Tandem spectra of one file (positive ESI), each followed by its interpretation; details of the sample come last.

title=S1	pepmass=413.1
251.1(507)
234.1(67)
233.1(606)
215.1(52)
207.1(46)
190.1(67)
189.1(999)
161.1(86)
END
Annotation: [M+H]+ of C19H24O10; probably Cnidioside B methyl ester, COC(=O)CCc1cc2ccoc2c(OC)c1OC1OC(CO)C(O)C(O)C1O or a near isomer. This scan alone may not settle the call. It comes off at 2.1 min.
Candidates for C19H24O10 [M+H]+, with the chance of each: 84% Cnidioside B methyl ester, COC(=O)CCc1cc2ccoc2c(OC)c1OC1OC(CO)C(O)C(O)C1O; 16% something else

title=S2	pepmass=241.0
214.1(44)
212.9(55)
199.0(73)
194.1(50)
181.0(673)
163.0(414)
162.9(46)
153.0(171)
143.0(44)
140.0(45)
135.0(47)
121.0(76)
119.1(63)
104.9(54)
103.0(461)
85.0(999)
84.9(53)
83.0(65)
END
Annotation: Reads as inorganic or metal-containing ion. It comes off at 3.2 min.

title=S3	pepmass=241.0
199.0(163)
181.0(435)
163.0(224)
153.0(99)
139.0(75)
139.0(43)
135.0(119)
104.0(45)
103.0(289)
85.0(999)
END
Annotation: Reads as inorganic or metal-containing ion. It comes off at 1.7 min.

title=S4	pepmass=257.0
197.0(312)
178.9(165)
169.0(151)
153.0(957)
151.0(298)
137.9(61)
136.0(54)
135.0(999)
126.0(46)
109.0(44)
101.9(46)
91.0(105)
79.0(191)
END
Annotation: Reads as inorganic or metal-containing ion. It comes off at 1.9 min.

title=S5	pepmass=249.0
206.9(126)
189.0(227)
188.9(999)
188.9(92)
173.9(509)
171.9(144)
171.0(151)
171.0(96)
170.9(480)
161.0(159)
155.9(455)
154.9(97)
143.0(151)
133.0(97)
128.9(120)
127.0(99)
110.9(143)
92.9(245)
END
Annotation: Reads as inorganic or metal-containing ion. This scan alone may not settle the call. It comes off at 3.1 min.

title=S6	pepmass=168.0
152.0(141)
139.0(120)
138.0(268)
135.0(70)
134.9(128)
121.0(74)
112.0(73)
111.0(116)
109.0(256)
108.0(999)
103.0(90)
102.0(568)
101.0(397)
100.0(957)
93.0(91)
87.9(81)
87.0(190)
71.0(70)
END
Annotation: Likely magnesium adduct ion: MgC5H8N2OS+. It comes off at 1.7 min.

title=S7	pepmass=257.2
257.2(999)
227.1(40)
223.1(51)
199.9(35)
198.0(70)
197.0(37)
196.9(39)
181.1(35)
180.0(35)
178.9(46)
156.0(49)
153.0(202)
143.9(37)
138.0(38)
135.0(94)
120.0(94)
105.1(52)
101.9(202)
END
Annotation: Ion formula C15H22NaO2+; adduct and structure open. This ion alone may not settle the call. It comes off at 3.5 min.

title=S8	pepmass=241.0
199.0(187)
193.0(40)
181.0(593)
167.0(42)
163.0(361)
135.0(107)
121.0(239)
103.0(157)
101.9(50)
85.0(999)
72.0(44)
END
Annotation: Reads as inorganic or metal-containing ion. It comes off at 1.1 min.

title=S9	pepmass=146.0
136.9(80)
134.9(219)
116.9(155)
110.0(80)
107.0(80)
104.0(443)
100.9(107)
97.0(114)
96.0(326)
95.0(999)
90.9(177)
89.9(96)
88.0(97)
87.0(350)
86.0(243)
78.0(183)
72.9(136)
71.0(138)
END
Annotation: Reads as inorganic or metal-containing ion. This scan alone may not settle the call. It comes off at 2.5 min.

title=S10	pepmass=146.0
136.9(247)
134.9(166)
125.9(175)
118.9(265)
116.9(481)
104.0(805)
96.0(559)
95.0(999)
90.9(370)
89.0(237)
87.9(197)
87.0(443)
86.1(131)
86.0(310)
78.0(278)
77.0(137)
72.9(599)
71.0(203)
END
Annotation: Reads as inorganic or metal-containing ion. This scan alone may not settle the call. It comes off at 1.5 min.

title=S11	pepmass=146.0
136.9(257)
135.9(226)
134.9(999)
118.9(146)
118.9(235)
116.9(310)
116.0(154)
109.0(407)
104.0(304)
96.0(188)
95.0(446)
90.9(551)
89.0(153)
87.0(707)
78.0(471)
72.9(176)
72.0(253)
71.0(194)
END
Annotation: Reads as inorganic or metal-containing ion. This scan alone may not settle the call. It comes off at 0.8 min.

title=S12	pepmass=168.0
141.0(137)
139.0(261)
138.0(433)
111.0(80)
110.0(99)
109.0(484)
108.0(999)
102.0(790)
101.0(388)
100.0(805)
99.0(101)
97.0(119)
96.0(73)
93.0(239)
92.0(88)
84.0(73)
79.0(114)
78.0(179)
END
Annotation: Likely magnesium adduct ion: MgC5H8N2OS+. It comes off at 3.3 min.

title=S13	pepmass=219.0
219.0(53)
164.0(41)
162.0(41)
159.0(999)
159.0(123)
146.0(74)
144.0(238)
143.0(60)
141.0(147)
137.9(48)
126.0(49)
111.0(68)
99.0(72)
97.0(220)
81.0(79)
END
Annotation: Reads as inorganic or metal-containing ion. This scan alone may not settle the call. It comes off at 0.9 min.

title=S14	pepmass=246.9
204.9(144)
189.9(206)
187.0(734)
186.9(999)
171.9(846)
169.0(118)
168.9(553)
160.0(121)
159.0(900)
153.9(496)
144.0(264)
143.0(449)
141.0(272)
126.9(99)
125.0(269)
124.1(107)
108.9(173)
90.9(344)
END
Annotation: Reads as inorganic or metal-containing ion. This scan alone may not settle the call. It comes off at 3.2 min.

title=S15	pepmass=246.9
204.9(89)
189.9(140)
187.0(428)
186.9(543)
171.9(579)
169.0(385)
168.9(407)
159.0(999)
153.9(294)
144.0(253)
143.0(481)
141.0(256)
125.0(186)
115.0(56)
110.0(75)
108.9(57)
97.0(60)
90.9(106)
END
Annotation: Reads as inorganic or metal-containing ion. This scan alone may not settle the call. It comes off at 2.0 min.

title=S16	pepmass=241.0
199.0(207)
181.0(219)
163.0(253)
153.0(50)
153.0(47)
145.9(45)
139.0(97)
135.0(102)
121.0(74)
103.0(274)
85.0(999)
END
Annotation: Reads as inorganic or metal-containing ion. It comes off at 0.6 min.

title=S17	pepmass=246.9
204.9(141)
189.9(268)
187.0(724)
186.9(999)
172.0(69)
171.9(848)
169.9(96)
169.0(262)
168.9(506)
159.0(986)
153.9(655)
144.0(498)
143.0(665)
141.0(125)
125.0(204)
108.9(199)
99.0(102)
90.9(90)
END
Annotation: Reads as inorganic or metal-containing ion. This scan alone may not settle the call. It comes off at 2.4 min.

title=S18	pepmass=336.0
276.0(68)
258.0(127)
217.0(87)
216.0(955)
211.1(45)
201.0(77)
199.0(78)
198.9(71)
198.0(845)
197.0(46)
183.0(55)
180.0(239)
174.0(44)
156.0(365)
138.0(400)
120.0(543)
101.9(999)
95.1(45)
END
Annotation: Reads as inorganic or metal-containing ion. It comes off at 3.4 min.

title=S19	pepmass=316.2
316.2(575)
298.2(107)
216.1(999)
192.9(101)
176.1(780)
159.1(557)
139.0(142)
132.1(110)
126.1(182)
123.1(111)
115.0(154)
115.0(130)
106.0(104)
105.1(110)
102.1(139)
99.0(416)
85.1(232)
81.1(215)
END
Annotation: C16H30NO5+; most likely C16H29NO5 as [M+H]+. No structure assigned. It comes off at 1.9 min.
Candidates for C16H29NO5 [M+H]+, with the chance of each: 39% COC(=O)CCC(=O)OCCN1C(C)(C)CC(O)CC1(C)C; 19% C=C(CC(=O)OC)OOCCN1C(C)(C)CC(O)CC1(C)C; 4% COC(=O)CCC(=O)OCCN1C(C)(C)CCC(O)C1(C)C; 38% something else

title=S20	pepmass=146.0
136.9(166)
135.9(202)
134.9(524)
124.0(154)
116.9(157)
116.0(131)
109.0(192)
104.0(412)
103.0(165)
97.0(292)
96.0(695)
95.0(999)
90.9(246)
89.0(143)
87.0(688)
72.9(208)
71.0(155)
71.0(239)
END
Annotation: Reads as inorganic or metal-containing ion. This scan alone may not settle the call. It comes off at 3.1 min.

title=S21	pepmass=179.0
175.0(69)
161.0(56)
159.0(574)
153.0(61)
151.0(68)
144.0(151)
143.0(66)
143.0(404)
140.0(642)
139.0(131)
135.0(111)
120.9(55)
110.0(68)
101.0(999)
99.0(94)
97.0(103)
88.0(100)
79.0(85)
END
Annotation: Ion formula probably C4H12NaO2S2+. This scan alone may not settle the call. It comes off at 1.1 min.

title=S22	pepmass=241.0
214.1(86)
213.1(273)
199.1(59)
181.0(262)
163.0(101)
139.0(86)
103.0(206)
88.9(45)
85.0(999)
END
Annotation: Reads as inorganic or metal-containing ion. This scan alone may not settle the call. It comes off at 2.3 min.

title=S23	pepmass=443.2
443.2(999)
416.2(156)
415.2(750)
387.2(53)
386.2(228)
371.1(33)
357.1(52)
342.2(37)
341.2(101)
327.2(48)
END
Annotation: Ion formula probably C28H31N2O3+. It comes off at 3.5 min.

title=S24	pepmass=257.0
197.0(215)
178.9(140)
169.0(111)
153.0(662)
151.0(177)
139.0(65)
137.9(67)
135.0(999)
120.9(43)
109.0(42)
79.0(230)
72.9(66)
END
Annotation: Reads as inorganic or metal-containing ion. It comes off at 1.4 min.

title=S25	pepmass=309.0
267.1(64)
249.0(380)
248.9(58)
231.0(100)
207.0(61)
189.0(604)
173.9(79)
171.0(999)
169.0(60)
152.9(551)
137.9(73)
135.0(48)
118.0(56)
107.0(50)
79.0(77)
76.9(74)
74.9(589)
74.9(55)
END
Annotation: Reads as inorganic or metal-containing ion. It comes off at 3.0 min.

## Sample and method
MS platform: Maxis II HD Bruker q-TOF
Run type: standard
Project: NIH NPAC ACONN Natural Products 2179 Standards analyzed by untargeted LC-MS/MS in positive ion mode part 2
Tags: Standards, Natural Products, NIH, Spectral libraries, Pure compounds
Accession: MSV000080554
